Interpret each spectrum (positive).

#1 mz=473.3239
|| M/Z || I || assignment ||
|| 121.1008 || 531 || C9H13+ ||
|| 145.1003 || 623 || C11H13+ ||
|| 161.0947 || 641 ||  ||
|| 173.1302 || 588 ||  ||
|| 175.1473 || 625 || C13H19+ ||
|| 187.1471 || 999 || C14H19+ ||
|| 203.1426 || 512 || C14H19O+ ||
|| 221.1534 || 539 || C14H21O2+ ||
|| 437.3032 || 812 || C29H41O3+ loss of 2 H2O ||
|| 473.3282 || 582 || C29H45O5+ precursor ||
-> Ion formula probably C29H45O5+. Confidence 0.62. Elutes at 4.2 min.

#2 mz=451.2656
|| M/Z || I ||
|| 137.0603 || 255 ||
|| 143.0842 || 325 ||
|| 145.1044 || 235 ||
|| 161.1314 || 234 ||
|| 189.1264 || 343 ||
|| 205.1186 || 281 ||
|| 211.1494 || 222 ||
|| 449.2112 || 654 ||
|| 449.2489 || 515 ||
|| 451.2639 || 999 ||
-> Small ions: 137.0603 C8H9O2+. Elutes at 4.2 min.

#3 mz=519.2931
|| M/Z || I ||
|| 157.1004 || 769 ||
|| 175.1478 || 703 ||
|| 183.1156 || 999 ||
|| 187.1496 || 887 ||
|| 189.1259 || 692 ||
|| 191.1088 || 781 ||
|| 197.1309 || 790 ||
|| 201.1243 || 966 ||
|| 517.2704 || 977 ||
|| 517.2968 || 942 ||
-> Composition C29H43O8+; not identified further. A better scan would help confirm this. Elutes at 4.2 min.

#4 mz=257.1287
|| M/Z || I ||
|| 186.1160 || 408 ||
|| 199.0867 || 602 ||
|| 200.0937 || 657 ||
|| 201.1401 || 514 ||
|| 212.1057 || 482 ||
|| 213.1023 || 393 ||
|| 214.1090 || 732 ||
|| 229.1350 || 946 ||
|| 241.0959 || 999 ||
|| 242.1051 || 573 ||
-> Ion formula probably C15H17N2O2+. Elutes at 4.2 min.

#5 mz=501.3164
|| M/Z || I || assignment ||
|| 133.1010 || 162 ||  ||
|| 145.1008 || 125 || C11H13+ ||
|| 149.1323 || 124 || C11H17+ ||
|| 159.1160 || 146 || C12H15+ ||
|| 173.1310 || 149 ||  ||
|| 185.1342 || 132 ||  ||
|| 227.1427 || 159 || C16H19O+ ||
|| 231.1385 || 173 || C15H19O2+ ||
|| 483.3054 || 273 || C28H44NaO5+ loss of H2O ||
|| 501.3208 || 999 || C28H46NaO6+ precursor ||
-> Ion formula probably C28H46NaO6+. A better scan would help confirm this. Confidence 0.76. Elutes at 4.3 min.

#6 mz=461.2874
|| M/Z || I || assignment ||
|| 131.0851 || 960 || C10H11+ ||
|| 133.0997 || 911 ||  ||
|| 145.1014 || 860 || C11H13+ ||
|| 147.1178 || 628 ||  ||
|| 157.1011 || 609 || C12H13+ ||
|| 159.1170 || 999 || C12H15+ ||
|| 171.1171 || 531 || C13H15+ ||
|| 173.1322 || 852 || C13H17+ ||
|| 205.1200 || 521 ||  ||
|| 459.2740 || 621 ||  ||
-> Ion formula probably C27H41O6+. A better scan would help confirm this. Confidence 0.77. Elutes at 4.3 min.

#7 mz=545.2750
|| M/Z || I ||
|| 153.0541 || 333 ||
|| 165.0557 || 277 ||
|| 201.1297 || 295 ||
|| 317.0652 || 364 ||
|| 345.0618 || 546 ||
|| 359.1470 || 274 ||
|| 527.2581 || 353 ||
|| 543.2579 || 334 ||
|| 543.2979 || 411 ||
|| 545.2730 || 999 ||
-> Composition C30H41O9+; not identified further. A better scan would help confirm this. Elutes at 4.4 min.

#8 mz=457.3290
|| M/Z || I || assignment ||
|| 121.1024 || 180 ||  ||
|| 133.1011 || 281 ||  ||
|| 173.1317 || 258 || C13H17+ ||
|| 175.1124 || 228 || C12H15O+ ||
|| 191.1042 || 202 ||  ||
|| 250.1712 || 999 || C19H22+• ||
|| 251.1792 || 328 || C19H23+ ||
|| 285.1863 || 241 ||  ||
|| 361.2864 || 297 ||  ||
|| 397.3127 || 246 ||  ||
-> Ion formula probably C29H45O4+. A better scan would help confirm this. Confidence 0.89. Elutes at 4.4 min.

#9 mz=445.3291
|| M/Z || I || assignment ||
|| 109.1001 || 290 || C8H13+ ||
|| 131.0864 || 999 || C10H11+ ||
|| 133.1019 || 721 ||  ||
|| 137.1325 || 675 || C10H17+ ||
|| 145.1016 || 351 || C11H13+ ||
|| 159.1163 || 544 || C12H15+ ||
|| 177.0907 || 812 || C11H13O2+ ||
|| 187.1466 || 870 ||  ||
|| 201.1279 || 302 || C14H17O+ ||
|| 271.2431 || 349 || C20H31+ loss of C8H14O4 ||
-> [M+H]+ of C28H44O4; a weak lead is CCC=CCC=CCC=CCC=CCC=CCCCC(=O)OC(CCCCC)CC(=O)O or something close to it. Confidence 0.69. Elutes at 4.5 min.
Candidates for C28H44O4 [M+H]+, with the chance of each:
- CCC=CCC=CCC=CCC=CCC=CCCCC(=O)OC(CCCCC)CC(=O)O, p=13%
- CCC=CCC=CCC=CCC=CCC=CCCCCCC(=O)OC(CCC)CC(=O)O, p=13%
- something else, p=74%

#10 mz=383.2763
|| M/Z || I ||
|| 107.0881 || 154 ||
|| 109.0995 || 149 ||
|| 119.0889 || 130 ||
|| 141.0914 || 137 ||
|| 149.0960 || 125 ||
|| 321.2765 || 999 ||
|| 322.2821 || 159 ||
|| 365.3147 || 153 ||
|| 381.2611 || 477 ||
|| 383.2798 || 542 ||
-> Small ions: 149.0960 C10H13O+, 141.0914 C8H13O2+. Elutes at 4.6 min.

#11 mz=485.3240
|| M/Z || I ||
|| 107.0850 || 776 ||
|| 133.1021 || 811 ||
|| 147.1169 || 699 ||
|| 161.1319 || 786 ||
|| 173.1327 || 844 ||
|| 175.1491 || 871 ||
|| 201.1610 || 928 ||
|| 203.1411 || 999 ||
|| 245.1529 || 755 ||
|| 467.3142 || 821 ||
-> Composition C30H45O5+; not identified further. Elutes at 4.7 min.

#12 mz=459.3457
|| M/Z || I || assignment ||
|| 121.1007 || 150 || C9H13+ ||
|| 133.1004 || 262 ||  ||
|| 135.1164 || 182 || C10H15+ ||
|| 137.1323 || 999 || C10H17+ ||
|| 145.1024 || 147 ||  ||
|| 159.1162 || 139 || C12H15+ ||
|| 161.1300 || 182 ||  ||
|| 231.1350 || 175 ||  ||
|| 285.1882 || 200 ||  ||
|| 339.2282 || 172 ||  ||
-> Ion formula probably C29H47O4+. Confidence 0.63. Elutes at 4.7 min.

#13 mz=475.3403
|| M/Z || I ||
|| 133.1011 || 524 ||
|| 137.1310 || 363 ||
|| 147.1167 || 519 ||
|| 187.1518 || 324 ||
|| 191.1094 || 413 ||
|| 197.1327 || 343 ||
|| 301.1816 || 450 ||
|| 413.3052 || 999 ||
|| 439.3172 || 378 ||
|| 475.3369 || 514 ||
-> Small ions: 147.1167 C11H15+. Elutes at 4.7 min.

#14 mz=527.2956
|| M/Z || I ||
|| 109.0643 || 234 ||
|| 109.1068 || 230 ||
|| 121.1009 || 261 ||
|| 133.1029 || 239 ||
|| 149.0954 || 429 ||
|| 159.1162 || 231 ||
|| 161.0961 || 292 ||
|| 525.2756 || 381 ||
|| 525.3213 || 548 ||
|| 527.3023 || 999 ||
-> Small ions: 159.1162 C12H15+, 121.1009 C9H13+. Elutes at 4.8 min.

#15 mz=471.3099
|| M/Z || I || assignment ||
|| 109.1013 || 295 || C8H13+ ||
|| 119.0851 || 326 || C9H11+ ||
|| 133.1018 || 304 ||  ||
|| 145.1009 || 372 || C11H13+ ||
|| 159.1190 || 277 ||  ||
|| 177.0913 || 999 || C11H13O2+ ||
|| 187.1477 || 285 || C14H19+ ||
|| 209.1315 || 341 || C16H17+ ||
|| 317.2455 || 355 || C21H33O2+ loss of C8H10O3 ||
|| 331.1512 || 279 ||  ||
-> Ion formula probably C29H43O5+. Confidence 0.82. Elutes at 4.8 min.

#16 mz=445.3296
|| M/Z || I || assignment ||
|| 121.1028 || 243 ||  ||
|| 131.0854 || 999 || C10H11+ ||
|| 133.1013 || 703 ||  ||
|| 147.1161 || 441 || C11H15+ ||
|| 159.1157 || 336 || C12H15+ ||
|| 161.1312 || 383 ||  ||
|| 177.0905 || 238 || C11H13O2+ ||
|| 187.1473 || 594 || C14H19+ ||
|| 189.1637 || 522 || C14H21+ ||
|| 215.1433 || 347 || C15H19O+ ||
-> [M+H]+ of C28H44O4; a weak lead is CCC=CCC=CCC=CCC=CCC=CCCCC(=O)OC(CCCCC)CC(=O)O or something close to it. Confidence 0.66. Elutes at 4.9 min.
Candidates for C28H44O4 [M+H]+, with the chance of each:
- CCC=CCC=CCC=CCC=CCC=CCCCC(=O)OC(CCCCC)CC(=O)O, p=18%
- CCC=CCC=CCC=CCC=CCC=CCCCCCC(=O)OC(CCC)CC(=O)O, p=14%
- something else, p=68%

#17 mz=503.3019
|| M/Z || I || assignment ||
|| 95.0857 || 293 || C7H11+ ||
|| 133.1015 || 282 ||  ||
|| 189.0909 || 622 || C12H13O2+ ||
|| 189.1638 || 999 || C14H21+ ||
|| 203.1057 || 702 || C13H15O2+ ||
|| 203.1785 || 472 || C15H23+ ||
|| 229.1224 || 372 || C15H17O2+ ||
|| 235.1689 || 377 || C15H23O2+ ||
|| 439.2867 || 282 ||  ||
|| 501.3168 || 702 ||  ||
-> Ion formula probably C29H43O7+. A better scan would help confirm this. Confidence 0.79. Elutes at 4.9 min.

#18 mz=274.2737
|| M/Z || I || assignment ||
|| 102.0936 || 24 ||  ||
|| 105.9366 || 13 ||  ||
|| 106.0879 || 74 ||  ||
|| 107.0866 || 14 ||  ||
|| 212.2375 || 13 || C14H30N+ loss of C2H6O2 ||
|| 230.2482 || 39 || C14H32NO+ loss of C2H4O ||
|| 256.2637 || 201 || C16H34NO+ loss of H2O ||
|| 257.2631 || 63 ||  ||
|| 258.2762 || 12 ||  ||
|| 274.2737 || 999 || C16H36NO2+ precursor ||
-> Ion C16H36NO2+, likely [M+H]+ of C16H35NO2; structure open. A better scan would help confirm this. Confidence 0.78. Elutes at 4.9 min.
Candidates, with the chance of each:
- Palmitic acid, CCCCCCCCCCCCCCCC(=O)O as [M+NH4]+, p=7%
- Lauryldiethanolamine, CCCCCCCCCCCCN(CCO)CCO as [M+H]+, p=5%
- something else, p=88%

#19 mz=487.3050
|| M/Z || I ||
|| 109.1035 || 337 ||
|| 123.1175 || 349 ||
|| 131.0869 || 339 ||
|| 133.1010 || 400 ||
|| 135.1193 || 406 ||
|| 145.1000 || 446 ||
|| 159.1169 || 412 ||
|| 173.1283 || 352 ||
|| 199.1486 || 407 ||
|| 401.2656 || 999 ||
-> Ion formula probably C29H43O6+. Elutes at 4.9 min.

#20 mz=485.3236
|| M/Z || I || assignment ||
|| 109.1013 || 490 || C8H13+ ||
|| 135.1183 || 403 ||  ||
|| 147.0800 || 686 || C10H11O+ ||
|| 147.1150 || 499 ||  ||
|| 159.1173 || 400 || C12H15+ ||
|| 173.1319 || 407 || C13H17+ ||
|| 185.1326 || 441 || C14H17+ ||
|| 199.1110 || 414 || C14H15O+ ||
|| 449.3010 || 448 ||  ||
|| 485.3264 || 999 || C30H45O5+ precursor ||
-> Composition C30H45O5+; not identified further. A better scan would help confirm this. Confidence 0.93. Elutes at 5.0 min.
Candidates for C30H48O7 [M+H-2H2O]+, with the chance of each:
- CC1(C)CCC2(C(=O)O)CCC3(C)C(=CCC4C5(C)CC(O)C(O)C(CO)(CO)C5CCC43C)C2C1O, p=11%
- something else, p=89%

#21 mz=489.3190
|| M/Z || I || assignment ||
|| 109.1012 || 671 || C8H13+ ||
|| 145.1007 || 327 || C11H13+ ||
|| 175.1484 || 315 || C13H19+ ||
|| 187.1471 || 328 || C14H19+ ||
|| 189.0892 || 355 ||  ||
|| 189.1628 || 342 || C14H21+ ||
|| 203.1058 || 453 || C13H15O2+ ||
|| 205.1596 || 359 || C14H21O+ ||
|| 441.3364 || 406 ||  ||
|| 487.3407 || 999 ||  ||
-> Ion formula probably C29H45O6+. Confidence 0.79. Elutes at 5.1 min.

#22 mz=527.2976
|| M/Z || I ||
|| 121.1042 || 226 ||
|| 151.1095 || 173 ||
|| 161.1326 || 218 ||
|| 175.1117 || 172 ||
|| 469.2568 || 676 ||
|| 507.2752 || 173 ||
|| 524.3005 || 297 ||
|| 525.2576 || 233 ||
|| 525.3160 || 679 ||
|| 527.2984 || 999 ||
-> Small ions: 161.1326 C12H17+. Elutes at 5.1 min.

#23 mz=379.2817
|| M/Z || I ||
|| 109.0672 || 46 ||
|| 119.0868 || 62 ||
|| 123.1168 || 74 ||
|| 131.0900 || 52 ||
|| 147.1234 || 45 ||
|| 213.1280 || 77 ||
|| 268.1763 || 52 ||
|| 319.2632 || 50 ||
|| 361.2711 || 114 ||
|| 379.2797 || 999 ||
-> Formula candidates: C19H35N6O2+ 0.33. Precursor loses H2O to 361.2711. Small ions: 147.1234 C5H15N4O+, 123.1168 C9H15+. Elutes at 5.2 min.

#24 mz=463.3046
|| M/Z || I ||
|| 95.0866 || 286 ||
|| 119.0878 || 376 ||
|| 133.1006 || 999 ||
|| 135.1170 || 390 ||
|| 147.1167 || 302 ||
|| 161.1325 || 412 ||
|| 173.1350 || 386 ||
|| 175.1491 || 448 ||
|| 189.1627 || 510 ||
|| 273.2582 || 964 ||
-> Composition C27H43O6+; not identified further. Elutes at 5.3 min.

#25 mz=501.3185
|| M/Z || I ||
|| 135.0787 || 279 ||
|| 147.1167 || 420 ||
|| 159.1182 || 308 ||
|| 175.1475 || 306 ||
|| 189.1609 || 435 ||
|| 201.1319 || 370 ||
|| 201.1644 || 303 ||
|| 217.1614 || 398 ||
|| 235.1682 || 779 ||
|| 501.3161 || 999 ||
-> Small ions: 147.1167 C11H15+. Elutes at 5.3 min.

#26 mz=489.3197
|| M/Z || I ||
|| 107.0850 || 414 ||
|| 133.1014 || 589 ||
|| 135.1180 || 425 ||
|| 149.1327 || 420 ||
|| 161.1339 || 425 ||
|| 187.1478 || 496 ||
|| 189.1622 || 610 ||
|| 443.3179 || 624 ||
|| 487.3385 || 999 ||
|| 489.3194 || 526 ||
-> Ion formula probably C29H45O6+. Elutes at 5.4 min.

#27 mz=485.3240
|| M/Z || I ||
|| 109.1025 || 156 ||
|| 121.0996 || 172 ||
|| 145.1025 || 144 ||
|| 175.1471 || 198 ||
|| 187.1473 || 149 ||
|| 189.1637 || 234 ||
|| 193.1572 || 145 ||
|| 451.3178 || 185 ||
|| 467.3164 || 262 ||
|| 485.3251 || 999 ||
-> Composition C30H45O5+; not identified further. Elutes at 5.4 min.

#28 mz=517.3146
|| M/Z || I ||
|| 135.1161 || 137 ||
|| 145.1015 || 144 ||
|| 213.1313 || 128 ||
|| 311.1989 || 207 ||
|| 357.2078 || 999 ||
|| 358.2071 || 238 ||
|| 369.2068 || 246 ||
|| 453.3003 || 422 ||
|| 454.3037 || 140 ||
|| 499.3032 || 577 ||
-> Composition C30H45O7+; not identified further. Elutes at 5.5 min.

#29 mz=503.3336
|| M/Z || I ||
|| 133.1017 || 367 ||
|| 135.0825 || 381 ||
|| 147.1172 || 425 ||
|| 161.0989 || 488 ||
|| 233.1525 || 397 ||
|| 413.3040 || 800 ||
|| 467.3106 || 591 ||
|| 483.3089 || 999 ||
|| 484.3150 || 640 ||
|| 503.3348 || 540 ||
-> Small ions: 147.1172 C11H15+. Elutes at 5.5 min.

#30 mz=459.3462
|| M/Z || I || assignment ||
|| 133.1006 || 219 ||  ||
|| 145.1011 || 217 || C11H13+ ||
|| 159.1171 || 266 || C12H15+ ||
|| 175.1124 || 236 || C12H15O+ ||
|| 187.1472 || 216 || C14H19+ ||
|| 197.1334 || 225 ||  ||
|| 399.3248 || 999 || C27H43O2+ loss of C2H4O2 ||
|| 400.3271 || 214 ||  ||
|| 401.3034 || 722 || C26H41O3+ loss of C3H6O ||
|| 402.3090 || 302 ||  ||
-> Ion C29H47O4+, likely [M+H]+ of C29H46O4; structure open. Confidence 0.86. Elutes at 5.6 min.

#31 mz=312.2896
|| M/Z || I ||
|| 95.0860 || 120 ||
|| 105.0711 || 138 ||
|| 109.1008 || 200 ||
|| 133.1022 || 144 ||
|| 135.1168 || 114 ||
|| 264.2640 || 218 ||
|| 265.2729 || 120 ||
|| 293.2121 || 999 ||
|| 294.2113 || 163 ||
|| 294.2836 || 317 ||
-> Composition C19H38NO2+; not identified further. Some main peaks are unassigned, so the spectrum may be mixed. Elutes at 5.7 min.

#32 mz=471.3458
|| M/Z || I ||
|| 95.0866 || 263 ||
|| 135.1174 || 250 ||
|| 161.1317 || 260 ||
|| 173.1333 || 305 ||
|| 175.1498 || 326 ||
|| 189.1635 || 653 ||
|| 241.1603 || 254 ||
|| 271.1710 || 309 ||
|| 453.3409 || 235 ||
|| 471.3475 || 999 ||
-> Composition C30H47O4+; not identified further. Elutes at 5.7 min.

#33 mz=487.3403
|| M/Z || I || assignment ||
|| 135.1163 || 307 || C10H15+ ||
|| 147.1192 || 323 ||  ||
|| 175.1474 || 265 || C13H19+ ||
|| 189.1637 || 481 || C14H21+ ||
|| 215.1426 || 271 || C15H19O+ ||
|| 451.3191 || 999 || C30H43O3+ loss of 2 H2O ||
|| 452.3182 || 280 ||  ||
|| 469.3276 || 428 ||  ||
|| 470.3313 || 330 ||  ||
|| 485.3280 || 263 ||  ||
-> Ion C30H47O5+, likely [M+H]+ of C30H46O5; structure open. Confidence 0.74. Elutes at 5.7 min.

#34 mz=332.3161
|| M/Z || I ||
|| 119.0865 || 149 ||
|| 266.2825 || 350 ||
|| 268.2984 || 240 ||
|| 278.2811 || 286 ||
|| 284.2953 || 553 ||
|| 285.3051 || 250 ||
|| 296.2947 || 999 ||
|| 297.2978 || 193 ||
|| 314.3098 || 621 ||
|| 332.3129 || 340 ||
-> Ion formula probably C19H42NO3+. A better scan would help confirm this. Elutes at 5.8 min.

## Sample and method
Species: Atta texana
Mass spectrometer: maXis
Extract: dichloromethane-methanol (2:1)
Setting: fungus garden layer D
Method: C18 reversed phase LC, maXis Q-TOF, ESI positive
Material: fungus garden
Dataset: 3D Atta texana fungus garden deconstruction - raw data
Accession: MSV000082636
